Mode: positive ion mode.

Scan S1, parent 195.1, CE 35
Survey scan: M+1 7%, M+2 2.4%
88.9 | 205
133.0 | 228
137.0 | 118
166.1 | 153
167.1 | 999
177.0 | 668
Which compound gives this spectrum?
Tentative composition C8H11N4O2+. This spectrum alone may not be enough to confirm it. Eluted at 437 s.

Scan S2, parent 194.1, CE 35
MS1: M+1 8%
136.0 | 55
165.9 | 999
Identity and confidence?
Tentative composition C10H12NO3+. This spectrum alone may not be enough to confirm it. Eluted at 461 s.

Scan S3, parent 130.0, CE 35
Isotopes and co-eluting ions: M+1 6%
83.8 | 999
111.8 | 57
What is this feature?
Tentative composition C5H8NO3+. This spectrum alone may not be enough to confirm it. Eluted at 463 s.

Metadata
Species named by the depositors: Solanum lycopersicum
Mass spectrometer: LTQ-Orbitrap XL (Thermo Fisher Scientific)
Sample: isolate: KTP001; dev stage: stage 2 fruit; organism: Solanum lycopersicum
Title: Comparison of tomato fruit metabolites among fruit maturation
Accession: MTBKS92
